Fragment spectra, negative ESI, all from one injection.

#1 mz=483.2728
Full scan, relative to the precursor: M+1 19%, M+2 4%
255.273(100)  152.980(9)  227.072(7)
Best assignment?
The ion is C22H44O9P-. A better scan would help confirm this. Some main peaks are unassigned, so the spectrum may be mixed. Observed at 4736 s. CE 35.

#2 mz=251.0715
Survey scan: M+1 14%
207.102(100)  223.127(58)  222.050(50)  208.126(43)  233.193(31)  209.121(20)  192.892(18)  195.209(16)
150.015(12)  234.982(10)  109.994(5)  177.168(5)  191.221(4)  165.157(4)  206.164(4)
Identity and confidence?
The ion is C16H11O3-. A better scan would help confirm this. Observed at 4737 s. CE 35.

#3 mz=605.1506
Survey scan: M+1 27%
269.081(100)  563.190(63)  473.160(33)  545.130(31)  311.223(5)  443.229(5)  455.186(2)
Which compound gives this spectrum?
The ion is C28H29O15-. A better scan would help confirm this. Observed at 4739 s. CE 35.
Peak formulas, by exact mass: 269.081: C16H13O4-; 545.130: C26H25O13- (loss of C2H4O2)

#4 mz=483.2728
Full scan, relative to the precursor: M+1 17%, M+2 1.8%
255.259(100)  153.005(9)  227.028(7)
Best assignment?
Ion formula probably C22H44O9P-. Some main peaks are unassigned, so the spectrum may be mixed. Observed at 4739 s. CE 35.

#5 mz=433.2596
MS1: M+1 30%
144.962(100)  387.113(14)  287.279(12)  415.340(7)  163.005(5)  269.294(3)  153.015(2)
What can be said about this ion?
Ion formula probably C25H37O6-. A better scan would help confirm this. Some main peaks are unassigned, so the spectrum may be mixed. Observed at 4740 s. CE 35.

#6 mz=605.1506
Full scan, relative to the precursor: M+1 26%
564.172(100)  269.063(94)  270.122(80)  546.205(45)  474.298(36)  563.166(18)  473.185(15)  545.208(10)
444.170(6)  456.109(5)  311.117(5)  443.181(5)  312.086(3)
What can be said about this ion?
The ion is C28H29O15-. A better scan would help confirm this. Some main peaks are unassigned, so the spectrum may be mixed. Observed at 4741 s. CE 35.

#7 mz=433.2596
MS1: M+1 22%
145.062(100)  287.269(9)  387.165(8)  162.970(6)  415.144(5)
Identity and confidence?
Ion formula probably C25H37O6-. A better scan would help confirm this. Some main peaks are unassigned, so the spectrum may be mixed. Observed at 4742 s. CE 35.

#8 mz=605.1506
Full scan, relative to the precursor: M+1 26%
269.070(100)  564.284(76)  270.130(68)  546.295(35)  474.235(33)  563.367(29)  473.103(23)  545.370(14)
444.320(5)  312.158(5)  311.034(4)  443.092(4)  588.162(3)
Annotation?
The ion is C28H29O15-. A better scan would help confirm this. Some main peaks are unassigned, so the spectrum may be mixed. Observed at 4745 s. CE 35.

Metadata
Listed for the study as a whole: Petroselinum crispum, blank sample
Mass spectrometer: LTQ-FT (Thermo Fisher Scientific)
This injection: treatment: greenhouse grown, 34S labeled; cultivar: Paramount; tissue: shoot; organism: Petroselinum crispum
Data set: LC-MS analysis of parsley
